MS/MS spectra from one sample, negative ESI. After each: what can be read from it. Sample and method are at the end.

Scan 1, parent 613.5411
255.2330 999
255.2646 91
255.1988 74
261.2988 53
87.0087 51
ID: Best ion formula, uncertain: C37H73O6-. It comes off at 323 s. Energy setting: 30.
Fragment ions: 255.2330 = C16H31O2-; 87.0087 = C3H3O3-

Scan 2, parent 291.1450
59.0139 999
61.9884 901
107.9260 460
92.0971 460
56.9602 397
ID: Composition C13H23O7-; not identified further. Another ion of the same compound would help confirm this. Much of the strong signal is not assigned to this ion. It comes off at 323 s. Energy setting: 30.

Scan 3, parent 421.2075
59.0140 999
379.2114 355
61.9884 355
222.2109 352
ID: Best ion formula, uncertain: C19H33O10-. This scan alone may not settle the call. Much of the strong signal is not assigned to this ion. The spectrum may be mixed. It comes off at 323 s. Energy setting: 30.

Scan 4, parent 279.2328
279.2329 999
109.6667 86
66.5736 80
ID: Best ion formula, uncertain: C18H31O2-. This scan alone may not settle the call. It comes off at 324 s. Energy setting: 30.

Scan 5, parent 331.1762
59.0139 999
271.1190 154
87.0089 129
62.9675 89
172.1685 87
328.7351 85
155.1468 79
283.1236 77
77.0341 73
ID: Composition C16H27O7-; not identified further. This scan alone may not settle the call. (p = 0.96) The spectrum may be mixed. It comes off at 324 s. Energy setting: 30.
Fragment ions: 271.1190 = C13H19O6- (C3H8O lost); 87.0089 = C3H3O3-; 59.0139 = C2H3O2-

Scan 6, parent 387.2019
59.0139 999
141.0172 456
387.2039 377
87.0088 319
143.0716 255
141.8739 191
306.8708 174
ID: Best ion formula, uncertain: C19H31O8-. (p = 0.57) The spectrum may be mixed. It comes off at 324 s. Energy setting: 30.
Fragment ions: 387.2039 = C19H31O8- (precursor); 143.0716 = C7H11O3-; 87.0088 = C3H3O3-; 59.0139 = C2H3O2-

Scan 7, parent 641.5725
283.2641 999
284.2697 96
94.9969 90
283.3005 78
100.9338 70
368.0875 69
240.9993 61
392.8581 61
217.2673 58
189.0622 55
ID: Best ion formula, uncertain: C39H77O6-. This scan alone may not settle the call. (p = 0.69). It comes off at 324 s. Energy setting: 30.
Fragment ions: 283.3005 = C19H39O-; 283.2641 = C18H35O2-

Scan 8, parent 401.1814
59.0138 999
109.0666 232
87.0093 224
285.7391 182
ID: Best ion formula, uncertain: C19H29O9-. (p = 0.87) The spectrum may be mixed. It comes off at 324 s. Energy setting: 30.
Fragment ions: 109.0666 = C7H9O-; 87.0093 = C3H3O3-; 59.0138 = C2H3O2-

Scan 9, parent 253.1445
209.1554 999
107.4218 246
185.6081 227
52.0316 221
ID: C14H21O4-; most likely C14H22O4 as [M-H]-. No structure assigned. This scan alone may not settle the call. (p = 0.72) The spectrum may be mixed. It comes off at 324 s. Energy setting: 30.
Fragment ions: 209.1554 = C13H21O2- (CO2 lost)
Ranked candidates for C14H22O4 [M-H]-: C=C1C(=O)OC(CCCCCCCC)C1C(=O)O: 23%; 4-methyl-2-octyl-5-oxo-2H-furan-3-carboxylic acid, CCCCCCCCC1OC(=O)C(C)=C1C(=O)O: 4%; other: 73%

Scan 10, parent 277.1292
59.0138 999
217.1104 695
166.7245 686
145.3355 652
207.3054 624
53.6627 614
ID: Composition C12H21O7-; not identified further. Much of the strong signal is not assigned to this ion. The spectrum may be mixed. It comes off at 324 s. Energy setting: 30.

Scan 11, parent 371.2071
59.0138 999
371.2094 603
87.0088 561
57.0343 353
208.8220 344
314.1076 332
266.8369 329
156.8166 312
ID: Best ion formula, uncertain: C19H31O7-. (p = 0.78) The spectrum may be mixed. It comes off at 324 s. Energy setting: 30.
Fragment ions: 371.2094 = C19H31O7- (precursor); 87.0088 = C3H3O3-; 59.0138 = C2H3O2-; 57.0343 = C3H5O-

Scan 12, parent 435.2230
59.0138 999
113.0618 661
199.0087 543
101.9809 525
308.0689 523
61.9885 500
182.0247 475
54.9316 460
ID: Best ion formula, uncertain: C20H35O10-. Much of the strong signal is not assigned to this ion. It comes off at 324 s. Energy setting: 30.

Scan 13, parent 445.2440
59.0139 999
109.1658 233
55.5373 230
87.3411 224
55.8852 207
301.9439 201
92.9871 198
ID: Best ion formula, uncertain: C22H37O9-. This scan alone may not settle the call. Much of the strong signal is not assigned to this ion. The spectrum may be mixed. It comes off at 325 s. Energy setting: 30.

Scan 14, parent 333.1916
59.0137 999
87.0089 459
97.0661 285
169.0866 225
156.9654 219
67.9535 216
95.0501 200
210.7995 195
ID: Composition C16H29O7-; not identified further. This scan alone may not settle the call. (p = 0.96) The spectrum may be mixed. It comes off at 325 s. Energy setting: 30.
Fragment ions: 169.0866 = C9H13O3- (C7H16O4 lost); 97.0661 = C6H9O-; 95.0501 = C6H7O-; 87.0089 = C3H3O3-; 59.0137 = C2H3O2-

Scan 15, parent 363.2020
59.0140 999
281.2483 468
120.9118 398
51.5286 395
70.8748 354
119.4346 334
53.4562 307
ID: Best ion formula, uncertain: C17H31O8-. Much of the strong signal is not assigned to this ion. The spectrum may be mixed. It comes off at 325 s. Energy setting: 30.

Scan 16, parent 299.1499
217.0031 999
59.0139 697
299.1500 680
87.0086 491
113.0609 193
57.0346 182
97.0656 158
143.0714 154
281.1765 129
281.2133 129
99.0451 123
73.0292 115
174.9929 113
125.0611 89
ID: Composition C15H23O6-; not identified further. Another ion of the same compound would help confirm this. (p = 0.94) The spectrum may be mixed. It comes off at 325 s. Energy setting: 30.
Fragment ions: 299.1500 = C15H23O6- (precursor); 143.0714 = C7H11O3- (C8H12O3 lost); 125.0611 = C7H9O2- (C8H14O4 lost); 113.0609 = C6H9O2- (C9H14O4 lost); 99.0451 = C5H7O2-; 97.0656 = C6H9O-; 87.0086 = C3H3O3-; 73.0292 = C3H5O2-; 59.0139 = C2H3O2-; 57.0346 = C3H5O-

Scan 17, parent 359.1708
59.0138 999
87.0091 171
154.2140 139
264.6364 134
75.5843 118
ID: Composition C17H27O8-; not identified further. (p = 0.97). It comes off at 325 s. Energy setting: 30.
Fragment ions: 87.0091 = C3H3O3-; 59.0138 = C2H3O2-

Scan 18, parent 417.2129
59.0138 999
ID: Composition C20H33O9-; not identified further. This scan alone may not settle the call. (p = 0.95) The spectrum may be mixed. It comes off at 325 s. Energy setting: 30.
Fragment ions: 59.0138 = C2H3O2-

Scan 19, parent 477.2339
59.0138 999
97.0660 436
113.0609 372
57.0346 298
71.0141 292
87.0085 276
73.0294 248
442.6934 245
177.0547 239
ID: Best ion formula, uncertain: C22H37O11-. (p = 0.68) The spectrum may be mixed. It comes off at 326 s. Energy setting: 30.
Fragment ions: 177.0547 = C10H9O3-; 113.0609 = C6H9O2-; 97.0660 = C6H9O-; 87.0085 = C3H3O3-; 73.0294 = C3H5O2-; 71.0141 = C3H3O2-; 59.0138 = C2H3O2-; 57.0346 = C3H5O-

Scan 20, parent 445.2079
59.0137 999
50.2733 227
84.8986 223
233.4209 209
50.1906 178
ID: Best ion formula, uncertain: C21H33O10-. Another ion of the same compound would help confirm this. (p = 0.81) The spectrum may be mixed. It comes off at 326 s. Energy setting: 30.
Fragment ions: 59.0137 = C2H3O2-

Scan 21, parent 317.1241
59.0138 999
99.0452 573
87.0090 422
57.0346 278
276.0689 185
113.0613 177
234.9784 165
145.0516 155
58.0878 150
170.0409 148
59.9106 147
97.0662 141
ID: Best ion formula, uncertain: C14H21O8-. (p = 0.57) The spectrum may be mixed. It comes off at 326 s. Energy setting: 30.
Fragment ions: 145.0516 = C6H9O4- (C8H12O4 lost); 113.0613 = C6H9O2-; 99.0452 = C5H7O2-; 97.0662 = C6H9O-; 87.0090 = C3H3O3-; 59.0138 = C2H3O2-; 57.0346 = C3H5O-

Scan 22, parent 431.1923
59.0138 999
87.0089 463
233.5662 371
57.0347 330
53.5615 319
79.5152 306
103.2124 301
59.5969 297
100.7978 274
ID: Best ion formula, uncertain: C20H31O10-. Much of the strong signal is not assigned to this ion. The spectrum may be mixed. It comes off at 326 s. Energy setting: 30.

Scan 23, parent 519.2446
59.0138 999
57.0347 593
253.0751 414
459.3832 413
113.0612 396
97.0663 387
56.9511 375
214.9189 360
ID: Best ion formula, uncertain: C24H39O12-. Another ion of the same compound would help confirm this. (p = 0.78) The spectrum may be mixed. It comes off at 326 s. Energy setting: 30.
Fragment ions: 113.0612 = C6H9O2-; 97.0663 = C6H9O-; 59.0138 = C2H3O2-; 57.0347 = C3H5O-

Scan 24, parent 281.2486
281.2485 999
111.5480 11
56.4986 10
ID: Best ion formula, uncertain: C18H33O2-. This scan alone may not settle the call. It comes off at 327 s. Energy setting: 30.

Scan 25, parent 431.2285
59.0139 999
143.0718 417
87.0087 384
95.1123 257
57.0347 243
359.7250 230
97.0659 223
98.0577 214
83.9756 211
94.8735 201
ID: Best ion formula, uncertain: C21H35O9-. (p = 0.85). It comes off at 327 s. Energy setting: 30.
Fragment ions: 143.0718 = C7H11O3-; 97.0659 = C6H9O-; 87.0087 = C3H3O3-; 59.0139 = C2H3O2-; 57.0347 = C3H5O-

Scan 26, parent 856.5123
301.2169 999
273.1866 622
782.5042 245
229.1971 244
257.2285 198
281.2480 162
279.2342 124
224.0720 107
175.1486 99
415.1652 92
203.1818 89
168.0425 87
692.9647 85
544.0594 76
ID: Probably PC 38:10, C46H72NO8P, as [M+CH3COO]-. (p = 0.74). It comes off at 327 s. Energy setting: 30.
Fragment ions: 301.2169 = C20H29O2-; 281.2480 = C18H33O2-; 273.1866 = C18H25O2-; 224.0720 = C14H10NO2-; 175.1486 = C13H19-; 168.0425 = C4H11NO4P-

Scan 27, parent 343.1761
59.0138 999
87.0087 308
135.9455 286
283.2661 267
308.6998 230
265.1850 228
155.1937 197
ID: Composition C17H27O7-; not identified further. This scan alone may not settle the call. (p = 0.95) The spectrum may be mixed. It comes off at 327 s. Energy setting: 30.
Fragment ions: 87.0087 = C3H3O3-; 59.0138 = C2H3O2-

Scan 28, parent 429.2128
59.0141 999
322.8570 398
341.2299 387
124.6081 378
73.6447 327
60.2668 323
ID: Composition C21H33O9-; not identified further. This scan alone may not settle the call. Much of the strong signal is not assigned to this ion. The spectrum may be mixed. It comes off at 327 s. Energy setting: 30.

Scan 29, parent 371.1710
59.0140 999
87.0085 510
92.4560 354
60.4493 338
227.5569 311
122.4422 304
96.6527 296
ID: Composition C18H27O8-; not identified further. Much of the strong signal is not assigned to this ion. The spectrum may be mixed. It comes off at 327 s. Energy setting: 30.

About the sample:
Acquired on: Thermo Orbitrap ID-X Tribrid
Method: negative mode lipidomics, C18
Run type: pooled QC
Sample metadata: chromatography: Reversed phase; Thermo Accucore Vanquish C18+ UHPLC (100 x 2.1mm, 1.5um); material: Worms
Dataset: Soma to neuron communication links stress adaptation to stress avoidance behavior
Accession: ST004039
